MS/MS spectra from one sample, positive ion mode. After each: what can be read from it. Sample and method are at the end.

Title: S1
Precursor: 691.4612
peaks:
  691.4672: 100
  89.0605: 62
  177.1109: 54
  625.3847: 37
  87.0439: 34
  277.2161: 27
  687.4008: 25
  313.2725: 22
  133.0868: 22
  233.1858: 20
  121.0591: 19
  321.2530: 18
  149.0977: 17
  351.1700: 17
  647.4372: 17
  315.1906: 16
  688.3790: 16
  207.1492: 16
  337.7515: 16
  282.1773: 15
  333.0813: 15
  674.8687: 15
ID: Ion formula probably C36H67O12+. Retention time: 703 s.

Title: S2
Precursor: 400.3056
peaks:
  271.1524: 100  # C14H23O5+
  383.2797: 51  # C22H39O5+ (NH3 lost)
  165.0883: 17
  272.1576: 14
  133.0829: 11
  209.1168: 9  # C12H17O3+
  121.0556: 8
  233.1910: 8
  277.2216: 6
  89.0580: 6
  273.1729: 4
  87.0437: 4
  150.0681: 4
  177.1100: 3
  343.1995: 3
  384.2956: 3
  197.0791: 3
  333.1602: 3
  147.0784: 3
  274.0020: 2
  148.0840: 2
  352.1577: 2
ID: [M+NH4]+ of C22H38O5; best candidate, uncertain: Triton X-45(n=4), CC(C)(C)CC(C)(C)c1ccc(OCCOCCOCCOCCO)cc1. Class: Benzene and substituted derivatives. Retention time: 714 s.
Structure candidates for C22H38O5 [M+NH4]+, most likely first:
  0.58 Triton X-45(n=4), CC(C)(C)CC(C)(C)c1ccc(OCCOCCOCCOCCO)cc1
  0.03 CCCCCC(C)(C)c1ccc(OCCOCCOCCOCCO)cc1
  0.39 something else

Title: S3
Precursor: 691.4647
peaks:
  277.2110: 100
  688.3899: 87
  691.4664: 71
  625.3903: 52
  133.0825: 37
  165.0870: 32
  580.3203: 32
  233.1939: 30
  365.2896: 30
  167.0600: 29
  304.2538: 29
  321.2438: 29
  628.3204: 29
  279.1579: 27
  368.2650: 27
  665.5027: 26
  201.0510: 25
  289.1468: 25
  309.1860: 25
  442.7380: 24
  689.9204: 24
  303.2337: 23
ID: Ion formula probably C36H67O12+. This scan alone may not settle the call. Much of the strong signal is not assigned to this ion. Retention time: 705 s.

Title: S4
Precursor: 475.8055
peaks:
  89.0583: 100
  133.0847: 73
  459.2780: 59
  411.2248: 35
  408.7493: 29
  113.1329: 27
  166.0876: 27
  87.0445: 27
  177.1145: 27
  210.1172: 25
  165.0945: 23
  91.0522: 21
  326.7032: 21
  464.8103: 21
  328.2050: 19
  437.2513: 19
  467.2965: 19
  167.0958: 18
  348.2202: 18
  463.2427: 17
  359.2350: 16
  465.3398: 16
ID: Low-mass fragments fit 113.1329 C8H17+, 89.0583 C4H9O2+, 87.0445 C4H7O2+. Commonly read as 89.0583 (polyethylene glycol unit), though other structures fit. Retention time: 710 s.

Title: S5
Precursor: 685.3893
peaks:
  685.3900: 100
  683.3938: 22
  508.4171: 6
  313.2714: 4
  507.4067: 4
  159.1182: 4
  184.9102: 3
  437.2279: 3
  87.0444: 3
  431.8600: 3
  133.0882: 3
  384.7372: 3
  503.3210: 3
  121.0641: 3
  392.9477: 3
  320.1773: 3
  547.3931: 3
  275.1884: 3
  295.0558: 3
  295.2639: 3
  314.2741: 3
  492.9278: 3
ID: Ion formula probably C37H58NaO10+. This scan alone may not settle the call. Retention time: 710 s.

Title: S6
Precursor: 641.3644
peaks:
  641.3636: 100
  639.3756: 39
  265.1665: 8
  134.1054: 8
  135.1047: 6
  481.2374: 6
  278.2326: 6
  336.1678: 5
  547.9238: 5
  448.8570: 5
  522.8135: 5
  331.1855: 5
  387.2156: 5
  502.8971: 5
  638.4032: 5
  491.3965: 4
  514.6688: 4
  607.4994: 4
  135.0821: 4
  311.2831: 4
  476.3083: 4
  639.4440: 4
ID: Ion formula C32H58KO10+; adduct and structure open. This ion alone may not settle the call. Retention time: 703 s.

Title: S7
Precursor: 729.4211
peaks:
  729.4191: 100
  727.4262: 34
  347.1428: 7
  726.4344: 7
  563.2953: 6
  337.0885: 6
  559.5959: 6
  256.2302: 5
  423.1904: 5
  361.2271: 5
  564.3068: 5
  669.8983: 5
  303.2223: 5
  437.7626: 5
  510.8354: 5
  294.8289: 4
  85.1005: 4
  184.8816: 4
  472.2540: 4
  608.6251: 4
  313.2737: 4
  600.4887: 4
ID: Ion formula probably C36H66KO12+. This ion alone may not settle the call. Retention time: 705 s.

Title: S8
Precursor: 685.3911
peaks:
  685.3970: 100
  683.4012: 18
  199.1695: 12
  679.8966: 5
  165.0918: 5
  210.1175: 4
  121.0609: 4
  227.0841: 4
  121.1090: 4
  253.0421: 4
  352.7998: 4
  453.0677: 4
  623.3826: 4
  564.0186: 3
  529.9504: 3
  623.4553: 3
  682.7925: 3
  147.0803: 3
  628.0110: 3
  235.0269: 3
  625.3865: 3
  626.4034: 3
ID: Ion formula probably C34H62KO11+. This ion alone may not settle the call. Retention time: 703 s.

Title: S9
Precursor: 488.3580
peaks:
  471.3310: 100  # C26H47O7+ (NH3 lost)
  488.3595: 99  # C26H50NO7+ precursor
  359.2052: 50  # C18H31O7+ from *c1ccc(OCCOCCOCCOCCOCCOCCO)cc1
  472.3346: 32
  133.0848: 14
  233.1913: 14  # C16H25O+ from *CCOc1ccc(C(C)(C)CC(C)(C)C)cc1
  121.0637: 11  # C8H9O+
  165.0895: 11  # C10H13O2+
  277.2158: 10
  89.0598: 9
  360.2103: 9
  473.3340: 6
  177.1112: 6
  321.2418: 4
  209.1198: 3
  471.2443: 3
  210.1195: 3
ID: Likely CC(C)(C)CC(C)(C)c1ccc(OCCOCCOCCOCCOCCOCCO)cc1 (C26H46O7, [M+NH4]+). Retention time: 700 s.
Structure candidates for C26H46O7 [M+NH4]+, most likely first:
  0.76 CC(C)(C)CC(C)(C)c1ccc(OCCOCCOCCOCCOCCOCCO)cc1
  0.24 something else

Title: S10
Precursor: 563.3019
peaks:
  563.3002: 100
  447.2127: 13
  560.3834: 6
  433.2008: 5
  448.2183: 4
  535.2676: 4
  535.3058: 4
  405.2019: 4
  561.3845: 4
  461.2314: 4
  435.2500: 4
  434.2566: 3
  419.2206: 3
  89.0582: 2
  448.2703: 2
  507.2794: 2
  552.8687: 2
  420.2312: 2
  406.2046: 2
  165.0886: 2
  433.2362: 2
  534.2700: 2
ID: Losses from the precursor: CO to 535.3058, C2H4 to 535.2676, C5H7NO3 to 434.2566. Low-mass fragments fit 89.0582 C4H9O2+. Commonly read as 89.0582 (polyethylene glycol unit), though other structures fit. Retention time: 704 s.

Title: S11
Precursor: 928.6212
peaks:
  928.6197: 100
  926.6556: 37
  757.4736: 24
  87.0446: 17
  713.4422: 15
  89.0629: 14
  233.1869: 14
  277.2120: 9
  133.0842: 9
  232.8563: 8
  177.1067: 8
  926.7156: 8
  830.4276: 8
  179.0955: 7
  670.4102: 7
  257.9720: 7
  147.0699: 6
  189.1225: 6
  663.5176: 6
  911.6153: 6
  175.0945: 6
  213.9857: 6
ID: Low-mass fragments fit 87.0446 C4H7O2+. Retention time: 710 s.

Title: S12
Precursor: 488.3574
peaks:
  471.3295: 100  # C26H47O7+ (NH3 lost)
  488.3561: 76
  359.2029: 39  # C18H31O7+ from *c1ccc(OCCOCCOCCOCCOCCOCCO)cc1
  472.3374: 28
  277.2147: 13
  89.0596: 11
  177.1112: 10
  360.2064: 9
  133.0853: 9
  233.1896: 8  # C16H25O+ from *CCOc1ccc(C(C)(C)CC(C)(C)C)cc1
  121.0630: 7  # C8H9O+
  165.0885: 7
  278.2155: 5
  147.0804: 4
  473.3440: 4
  234.1931: 3
  486.2650: 3
  271.1524: 2
  321.2419: 2
  209.1076: 2
ID: Likely CC(C)(C)CC(C)(C)c1ccc(OCCOCCOCCOCCOCCOCCO)cc1 (C26H46O7, [M+NH4]+). Class: Benzene and substituted derivatives. Retention time: 701 s.
Structure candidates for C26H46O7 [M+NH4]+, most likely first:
  0.76 CC(C)(C)CC(C)(C)c1ccc(OCCOCCOCCOCCOCCOCCO)cc1
  0.24 something else

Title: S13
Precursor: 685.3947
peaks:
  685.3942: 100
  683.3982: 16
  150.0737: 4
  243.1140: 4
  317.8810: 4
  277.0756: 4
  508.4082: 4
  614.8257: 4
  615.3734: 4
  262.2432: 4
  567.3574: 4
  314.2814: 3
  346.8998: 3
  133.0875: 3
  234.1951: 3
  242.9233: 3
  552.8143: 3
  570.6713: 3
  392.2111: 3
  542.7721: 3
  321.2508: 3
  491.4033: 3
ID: Ion formula probably C37H58NaO10+. This scan alone may not settle the call. Retention time: 711 s.

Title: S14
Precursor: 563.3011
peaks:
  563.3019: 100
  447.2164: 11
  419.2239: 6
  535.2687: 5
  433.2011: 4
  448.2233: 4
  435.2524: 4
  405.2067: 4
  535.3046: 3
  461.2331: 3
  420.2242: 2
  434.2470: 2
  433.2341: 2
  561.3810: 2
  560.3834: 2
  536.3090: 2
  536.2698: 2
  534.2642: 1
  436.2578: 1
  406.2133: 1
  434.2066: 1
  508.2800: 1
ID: Losses from the precursor: CO to 535.3046, C2H4 to 535.2687. Tentative formulas, best first: C34H43O7+, score 0.11. Retention time: 705 s.

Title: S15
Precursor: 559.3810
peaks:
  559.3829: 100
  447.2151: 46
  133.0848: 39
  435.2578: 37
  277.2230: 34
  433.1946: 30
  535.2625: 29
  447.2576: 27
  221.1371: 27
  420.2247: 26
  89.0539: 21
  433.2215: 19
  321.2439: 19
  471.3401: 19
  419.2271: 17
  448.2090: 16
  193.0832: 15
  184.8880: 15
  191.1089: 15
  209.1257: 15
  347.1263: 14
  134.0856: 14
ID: Ion formula probably C30H55O9+. This scan alone may not settle the call. Much of the strong signal is not assigned to this ion. Retention time: 707 s.

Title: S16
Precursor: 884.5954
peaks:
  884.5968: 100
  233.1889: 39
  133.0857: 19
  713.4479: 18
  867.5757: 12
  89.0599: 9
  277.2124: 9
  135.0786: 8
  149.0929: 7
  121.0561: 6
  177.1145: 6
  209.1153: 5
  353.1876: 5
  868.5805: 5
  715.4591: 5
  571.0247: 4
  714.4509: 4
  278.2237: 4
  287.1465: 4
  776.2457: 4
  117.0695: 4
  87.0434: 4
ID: Low-mass fragments fit 117.0695 C9H9+, 89.0599 C4H9O2+, 87.0434 C4H7O2+. Commonly read as 89.0599 (polyethylene glycol unit), though other structures fit. Retention time: 710 s.

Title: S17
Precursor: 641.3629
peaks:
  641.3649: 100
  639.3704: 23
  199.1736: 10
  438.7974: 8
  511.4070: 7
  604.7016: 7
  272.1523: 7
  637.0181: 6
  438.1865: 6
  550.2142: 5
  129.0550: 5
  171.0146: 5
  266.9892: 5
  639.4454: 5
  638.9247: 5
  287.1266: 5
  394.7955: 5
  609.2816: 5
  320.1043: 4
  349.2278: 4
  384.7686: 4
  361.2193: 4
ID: Ion formula probably C32H58KO10+. This ion alone may not settle the call. Retention time: 709 s.

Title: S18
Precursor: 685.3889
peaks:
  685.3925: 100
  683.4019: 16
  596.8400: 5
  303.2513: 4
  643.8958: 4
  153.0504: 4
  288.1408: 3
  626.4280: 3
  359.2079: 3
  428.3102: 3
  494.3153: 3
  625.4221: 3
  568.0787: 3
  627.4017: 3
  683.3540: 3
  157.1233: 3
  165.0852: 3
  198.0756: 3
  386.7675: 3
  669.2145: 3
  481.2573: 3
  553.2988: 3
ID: Ion formula probably C37H58NaO10+. This scan alone may not settle the call. Retention time: 706 s.

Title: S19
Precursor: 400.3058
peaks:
  271.1516: 100  # C14H23O5+
  383.2772: 53  # C22H39O5+ (NH3 lost)
  121.0655: 27  # C8H9O+
  400.3062: 18  # C22H42NO5+ precursor
  133.0857: 17
  165.0925: 17
  272.1548: 13
  89.0591: 8
  351.8403: 5
  384.2829: 5
  177.1127: 4
  183.0942: 4
  209.1174: 4  # C12H17O3+
  273.1576: 4
  396.2349: 4
  90.0552: 4
  227.1211: 4
  221.1403: 4
  233.1896: 4
  149.0937: 3
  277.2179: 3
  366.1480: 3
ID: [M+NH4]+ of C22H38O5; best candidate, uncertain: Triton X-45(n=4), CC(C)(C)CC(C)(C)c1ccc(OCCOCCOCCOCCO)cc1. Retention time: 710 s.
Structure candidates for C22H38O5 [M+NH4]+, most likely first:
  0.67 Triton X-45(n=4), CC(C)(C)CC(C)(C)c1ccc(OCCOCCOCCOCCO)cc1
  0.03 CCCCCC(C)(C)c1ccc(OCCOCCOCCOCCO)cc1
  0.30 something else

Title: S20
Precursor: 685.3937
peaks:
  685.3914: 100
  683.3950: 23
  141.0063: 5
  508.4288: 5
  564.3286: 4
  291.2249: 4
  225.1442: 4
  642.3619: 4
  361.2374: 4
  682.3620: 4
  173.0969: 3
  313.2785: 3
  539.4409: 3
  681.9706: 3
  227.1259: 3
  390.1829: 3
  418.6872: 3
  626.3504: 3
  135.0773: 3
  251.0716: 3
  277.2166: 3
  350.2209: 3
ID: Ion formula probably C37H58NaO10+. This scan alone may not settle the call. Retention time: 712 s.

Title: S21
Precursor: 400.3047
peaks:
  271.1534: 100  # C14H23O5+
  383.2777: 46  # C22H39O5+ (NH3 lost)
  121.0646: 18  # C8H9O+
  272.1553: 16
  384.2786: 13
  400.3045: 13  # C22H42NO5+ precursor
  133.0839: 7
  89.0603: 6
  398.2866: 5
  183.0988: 5
  165.0895: 4  # C10H13O2+
  209.1156: 4  # C12H17O3+
  122.0649: 4
  369.4544: 3
  233.1858: 3
  273.1552: 3
  277.2227: 3
  383.2218: 3
  362.7205: 2
  227.1314: 2
  277.0876: 2
  166.0928: 2
ID: [M+NH4]+ of C22H38O5; best candidate, uncertain: Triton X-45(n=4), CC(C)(C)CC(C)(C)c1ccc(OCCOCCOCCOCCO)cc1. Class: Benzene and substituted derivatives. Retention time: 712 s.
Structure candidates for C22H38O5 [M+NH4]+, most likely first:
  0.66 Triton X-45(n=4), CC(C)(C)CC(C)(C)c1ccc(OCCOCCOCCOCCO)cc1
  0.03 CCCCCC(C)(C)c1ccc(OCCOCCOCCOCCO)cc1
  0.31 something else

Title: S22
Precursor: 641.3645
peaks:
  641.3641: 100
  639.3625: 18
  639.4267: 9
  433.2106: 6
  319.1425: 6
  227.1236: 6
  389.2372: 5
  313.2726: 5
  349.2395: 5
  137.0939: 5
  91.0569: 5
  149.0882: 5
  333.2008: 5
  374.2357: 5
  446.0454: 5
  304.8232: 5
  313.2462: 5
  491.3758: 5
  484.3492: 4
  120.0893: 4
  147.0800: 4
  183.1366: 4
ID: Ion formula C32H58KO10+; adduct and structure open. This ion alone may not settle the call. Retention time: 707 s.

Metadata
Sample origin: Citrus sinensis
Acquired on: maXis 4G
Study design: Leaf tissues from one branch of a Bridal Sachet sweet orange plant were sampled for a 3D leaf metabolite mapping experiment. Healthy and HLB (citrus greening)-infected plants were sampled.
Material: leaf
Extract: ethanol (100%)
Study: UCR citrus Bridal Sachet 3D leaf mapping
